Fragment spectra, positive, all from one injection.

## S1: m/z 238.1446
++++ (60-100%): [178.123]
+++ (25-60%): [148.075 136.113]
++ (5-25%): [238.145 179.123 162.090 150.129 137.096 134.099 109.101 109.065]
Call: Ion C13H20NO3+, likely [M+H]+ of C13H19NO3; structure open. RT 5.4 min.
Fragment ions: 238.145 C13H20NO3+ (precursor); 178.123 C11H16NO+ (loss of C2H4O2); 150.129 C10H16N+ (loss of C3H4O3); 148.075 C9H10NO+ (loss of C4H10O2); 137.096 C9H13O+; 136.113 C9H14N+; 109.101 C8H13+; 109.065 C7H9O+

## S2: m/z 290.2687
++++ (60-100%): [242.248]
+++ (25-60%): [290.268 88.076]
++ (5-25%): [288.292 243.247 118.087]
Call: Ion C16H36NO3+, likely [M+H]+ of C16H35NO3; structure open. Class: Organonitrogen compounds. RT 5.8 min.
Fragment ions: 290.268 C16H36NO3+ (precursor); 242.248 C15H32NO+ (loss of CH4O2); 118.087 C5H12NO2+; 88.076 C4H10NO+
Chance of each structure for C16H35NO3 [M+H]+: N,N-bis(2-hydroxyethyl)dodecan-1-amine oxide, CCCCCCCCCCCC[N+]([O-])(CCO)CCO: 0.46; something else: 0.54

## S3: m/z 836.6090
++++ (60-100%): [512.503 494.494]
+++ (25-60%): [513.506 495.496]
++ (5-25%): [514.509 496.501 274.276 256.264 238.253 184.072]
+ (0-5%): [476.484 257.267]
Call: Probably Hex2Cer 32:0;O2, C44H85NO13, as [M+H]+. RT 9.7 min.
Fragment ions: 512.503 C32H66NO3+; 494.494 C32H64NO2+; 476.484 C32H62NO+; 274.276 C16H36NO2+; 256.264 C16H34NO+; 238.253 C16H32N+; 184.072 C9H12O4+•

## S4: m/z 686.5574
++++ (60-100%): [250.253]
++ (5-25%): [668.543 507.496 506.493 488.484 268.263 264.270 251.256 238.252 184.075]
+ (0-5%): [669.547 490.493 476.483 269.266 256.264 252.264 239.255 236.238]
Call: Tentatively the lipid HexCer 33:1;O2 (C39H75NO8, [M+H]+). RT 10.2 min.
Fragment ions: 506.493 C33H64NO2+; 488.484 C33H62NO+; 268.263 C17H34NO+; 264.270 C18H34N+; 250.253 C17H32N+

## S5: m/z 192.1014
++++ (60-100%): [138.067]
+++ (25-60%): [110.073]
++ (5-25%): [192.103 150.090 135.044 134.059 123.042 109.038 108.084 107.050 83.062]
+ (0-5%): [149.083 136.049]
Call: Tentative composition C11H14NO2+. A better scan would help confirm this. RT 2.8 min.
Fragment ions: 192.103 C11H14NO2+ (precursor); 138.067 C8H10O2+•; 135.044 C8H7O2+ (loss of C3H7N); 107.050 C7H7O+ (loss of C4H7NO)

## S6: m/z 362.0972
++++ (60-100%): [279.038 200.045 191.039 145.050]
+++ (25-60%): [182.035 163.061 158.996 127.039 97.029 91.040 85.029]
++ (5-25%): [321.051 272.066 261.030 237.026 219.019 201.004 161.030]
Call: Precursor loses C6H10O5 to 200.045, C6H12O6 to 182.035. Small ions: 163.061 C6H11O5+, 127.039 C6H7O3+, 97.029 C5H5O2+, 91.040 C3H7O3+. RT 0.3 min.

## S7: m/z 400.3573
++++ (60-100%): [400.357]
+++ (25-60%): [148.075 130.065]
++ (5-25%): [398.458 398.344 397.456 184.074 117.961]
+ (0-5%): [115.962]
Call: Tentatively N-octadecyl-3-phenylprop-2-enamide, CCCCCCCCCCCCCCCCCCNC(=O)C=Cc1ccccc1 or a related isomer (C27H45NO, [M+H]+). RT 10.2 min.
Fragment ions: 400.357 C27H46NO+ (precursor); 148.075 C9H10NO+; 130.065 C9H8N+
Chance of each structure for C27H45NO [M+H]+: N-octadecyl-3-phenylprop-2-enamide, CCCCCCCCCCCCCCCCCCNC(=O)C=Cc1ccccc1: 0.54; something else: 0.46

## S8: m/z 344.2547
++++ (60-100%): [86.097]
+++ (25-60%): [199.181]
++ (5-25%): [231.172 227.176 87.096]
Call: Tentatively Leu-Ile-Val, CCC(C)C(NC(=O)C(N)CC(C)C)C(=O)NC(C(=O)O)C(C)C or a related isomer (C17H33N3O4, [M+H]+). RT 3.5 min.
Fragment ions: 231.172 C11H23N2O3+; 227.176 C12H23N2O2+; 199.181 C11H23N2O+; 86.097 C5H12N+
Chance of each structure for C17H33N3O4 [M+H]+: Ile-Ile-Val, CCC(C)C(N)C(=O)NC(C(=O)NC(C(=O)O)C(C)C)C(C)CC: 0.18; Leu-Ile-Val, CCC(C)C(NC(=O)C(N)CC(C)C)C(=O)NC(C(=O)O)C(C)C: 0.07; Ile-Leu-Val, CCC(C)C(N)C(=O)NC(CC(C)C)C(=O)NC(C(=O)O)C(C)C: 0.07; Leu-Leu-Val, CC(C)CC(N)C(=O)NC(CC(C)C)C(=O)NC(C(=O)O)C(C)C: 0.05; something else: 0.63

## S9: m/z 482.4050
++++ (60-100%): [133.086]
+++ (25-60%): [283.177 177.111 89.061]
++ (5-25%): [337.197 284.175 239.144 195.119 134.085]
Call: Ion formula C25H56NO7+; adduct and structure open. A better scan would help confirm this. RT 8.1 min.

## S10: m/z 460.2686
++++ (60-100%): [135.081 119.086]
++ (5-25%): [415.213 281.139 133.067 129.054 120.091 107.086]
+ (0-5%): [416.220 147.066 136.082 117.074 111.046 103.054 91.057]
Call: Tentative composition C26H38NO6+. A better scan would help confirm this. RT 6.3 min.
Fragment ions: 415.213 C24H31O6+ (loss of C2H7N); 281.139 C15H21O5+; 135.081 C9H11O+; 119.086 C9H11+; 107.086 C8H11+

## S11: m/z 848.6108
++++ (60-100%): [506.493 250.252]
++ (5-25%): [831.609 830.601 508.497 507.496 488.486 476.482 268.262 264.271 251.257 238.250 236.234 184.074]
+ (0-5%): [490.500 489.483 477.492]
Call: Ion formula C45H86NO13+; adduct and structure open. RT 9.8 min.

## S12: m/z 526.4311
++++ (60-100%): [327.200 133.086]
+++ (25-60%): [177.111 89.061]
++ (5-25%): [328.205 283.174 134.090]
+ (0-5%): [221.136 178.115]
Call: Ion C27H60NO8+, likely [M+NH4]+ of C27H56O8; structure open. Class: Organooxygen compounds. A better scan would help confirm this. RT 8.1 min.
Chance of each structure for C27H56O8 [M+NH4]+: CCCCCCCCCCCCCOCCOCCOCCOCCOCCOCCOCCO: 0.16; CCCCCCCCCCCC(C)OCCOCCOCCOCCOCCOCCOCCO (in silico): 0.05; something else: 0.79

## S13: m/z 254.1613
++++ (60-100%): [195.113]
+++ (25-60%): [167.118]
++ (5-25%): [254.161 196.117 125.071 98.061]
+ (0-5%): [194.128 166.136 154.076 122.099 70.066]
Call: Tentatively Verpacamide A, NC(N)=NCCCC1NC(=O)C2CCCN2C1=O or a related isomer (C11H19N5O2, [M+H]+). RT 0.4 min.
Fragment ions: 254.161 C11H20N5O2+ (precursor); 195.113 C10H15N2O2+ (loss of CH5N3); 194.128 C10H16N3O+ (loss of CH4N2O); 167.118 C9H15N2O+ (loss of C2H5N3O); 125.071 C6H9N2O+
Chance of each structure for C11H19N5O2 [M+H]+: Verpacamide A, NC(N)=NCCCC1NC(=O)C2CCCN2C1=O: 0.59; something else: 0.41

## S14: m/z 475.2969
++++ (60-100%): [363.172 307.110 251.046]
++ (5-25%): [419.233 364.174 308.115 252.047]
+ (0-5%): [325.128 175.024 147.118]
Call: [M+H]+ of C28H43O4P; best candidate, uncertain: bis(2,4-ditert-butylphenyl) hydrogen phosphate, CC(C)(C)c1ccc(OP(=O)(O)Oc2ccc(C(C)(C)C)cc2C(C)(C)C)c(C(C)(C)C)c1. A better scan would help confirm this. RT 8.3 min.
Fragment ions: 363.172 C20H28O4P+; 307.110 C16H20O4P+
Chance of each structure for C28H43O4P [M+H]+: bis(2,4-ditert-butylphenyl) hydrogen phosphate, CC(C)(C)c1ccc(OP(=O)(O)Oc2ccc(C(C)(C)C)cc2C(C)(C)C)c(C(C)(C)C)c1: 0.64; something else: 0.36

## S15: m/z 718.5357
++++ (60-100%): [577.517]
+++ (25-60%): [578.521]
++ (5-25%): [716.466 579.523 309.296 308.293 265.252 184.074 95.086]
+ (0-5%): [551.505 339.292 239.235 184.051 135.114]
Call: Ion formula C39H77NO8P+; adduct and structure open. RT 8.9 min.

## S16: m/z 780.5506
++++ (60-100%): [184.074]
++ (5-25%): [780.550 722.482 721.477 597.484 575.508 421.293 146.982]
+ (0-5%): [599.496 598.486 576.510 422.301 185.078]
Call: Tentative composition C42H80NNaO8P+. RT 9.1 min.
Fragment ions: 780.550 C42H80NNaO8P+ (precursor); 721.477 C39H71NaO8P+ (loss of C3H9N); 421.293 C23H42NaO5+; 146.982 C2H5NaO4P+

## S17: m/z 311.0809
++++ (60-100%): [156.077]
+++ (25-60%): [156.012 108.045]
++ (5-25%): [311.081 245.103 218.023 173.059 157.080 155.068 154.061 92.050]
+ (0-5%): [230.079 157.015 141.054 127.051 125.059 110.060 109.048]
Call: [M+H]+ of C12H14N4O4S, probably Sulfadimethoxine, COc1cc(NS(=O)(=O)c2ccc(N)cc2)nc(OC)n1. RT 4.4 min.
Fragment ions: 311.081 C12H15N4O4S+ (precursor); 245.103 C12H13N4O2+ (loss of H2O2S); 218.023 C6H8N3O4S+ (*S(=O)(=O)Nc1cc(OC)nc(OC)n1); 156.077 C6H10N3O2+ (*Nc1cc(OC)nc(OC)n1); 156.012 C6H6NO2S+ (*S(=O)(=O)c1ccc(N)cc1); 154.061 C6H8N3O2+ (*Nc1cc(OC)nc(OC)n1); 108.045 C6H6NO+; 92.050 C6H6N+ (*c1ccc(N)cc1)
Chance of each structure for C12H14N4O4S [M+H]+: Sulfadimethoxine, COc1cc(NS(=O)(=O)c2ccc(N)cc2)nc(OC)n1: 0.79; sulphamoprine, COc1cc(OC)nc(NS(=O)(=O)c2ccc(N)cc2)n1: 0.09; Sulfadoxine, COc1ncnc(NS(=O)(=O)c2ccc(N)cc2)c1OC: 0.05; something else: 0.07

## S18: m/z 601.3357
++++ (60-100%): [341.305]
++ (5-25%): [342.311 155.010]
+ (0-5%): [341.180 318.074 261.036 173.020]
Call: Probably LPI 18:0, C27H53O12P, as [M+H]+. RT 7.4 min.
Fragment ions: 341.305 C21H41O3+; 155.010 C3H8O5P+

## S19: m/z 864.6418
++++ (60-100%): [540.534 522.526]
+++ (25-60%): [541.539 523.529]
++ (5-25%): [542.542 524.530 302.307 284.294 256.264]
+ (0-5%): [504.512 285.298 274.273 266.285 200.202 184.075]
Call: Tentatively the lipid Hex2Cer 34:0;O2 (C46H89NO13, [M+H]+). RT 10.3 min.
Fragment ions: 540.534 C34H70NO3+; 522.526 C34H68NO2+; 302.307 C18H40NO2+; 284.294 C18H38NO+; 266.285 C18H36N+; 256.264 C16H34NO+

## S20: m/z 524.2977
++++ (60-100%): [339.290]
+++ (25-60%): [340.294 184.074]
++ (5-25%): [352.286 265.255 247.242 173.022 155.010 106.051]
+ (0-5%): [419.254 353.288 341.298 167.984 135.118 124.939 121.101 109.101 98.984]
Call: Tentatively the lipid LPS 18:1 (C24H46NO9P, [M+H]+). RT 7.0 min.
Fragment ions: 352.286 C21H38NO3+; 339.290 C21H39O3+; 247.242 C18H31+; 184.074 C5H15NO4P+; 173.022 C3H10O6P+; 155.010 C3H8O5P+; 98.984 H4O4P+

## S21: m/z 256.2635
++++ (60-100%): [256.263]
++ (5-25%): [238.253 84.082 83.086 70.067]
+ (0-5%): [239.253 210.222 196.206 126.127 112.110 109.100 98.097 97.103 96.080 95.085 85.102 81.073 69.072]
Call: Ion C16H34NO+, likely [M+H]+ of C16H33NO; structure open. A better scan would help confirm this. RT 9.3 min.
Fragment ions: 256.263 C16H34NO+ (precursor); 238.253 C16H32N+ (loss of H2O); 210.222 C14H28N+ (loss of C2H6O); 196.206 C13H26N+ (loss of C3H8O); 98.097 C6H12N+; 95.085 C7H11+; 85.102 C6H13+; 83.086 C6H11+

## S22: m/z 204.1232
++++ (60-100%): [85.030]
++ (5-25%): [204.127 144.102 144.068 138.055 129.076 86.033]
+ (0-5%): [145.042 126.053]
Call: Ion formula C9H18NO4+; adduct and structure open. A better scan would help confirm this. RT 0.3 min.

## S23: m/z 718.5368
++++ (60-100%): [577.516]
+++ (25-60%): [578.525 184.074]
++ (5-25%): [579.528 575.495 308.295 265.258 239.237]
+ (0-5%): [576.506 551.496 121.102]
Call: Ion formula C39H77NO8P+; adduct and structure open. RT 9.4 min.

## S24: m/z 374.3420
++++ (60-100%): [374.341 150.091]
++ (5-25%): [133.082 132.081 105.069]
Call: Tentative composition C25H44NO+. RT 9.9 min.
Fragment ions: 374.341 C25H44NO+ (precursor); 150.091 C9H12NO+; 132.081 C9H10N+

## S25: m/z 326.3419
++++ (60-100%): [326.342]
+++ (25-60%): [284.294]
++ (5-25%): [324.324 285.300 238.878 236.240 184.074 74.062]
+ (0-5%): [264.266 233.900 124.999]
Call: Tentative composition C21H44NO+. RT 9.8 min.

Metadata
Source given for the study: food metagenome
Instrument: maXis
Run details: extract: ethanol-water (9:1); setting: liquid; method: C18 reverse phase UHPLC, ESI positive, Bruker maXis impact HD; material: Cream_heavy_whipped_unsweetened
Project: GFOP - Food - Beverage - Data set 1
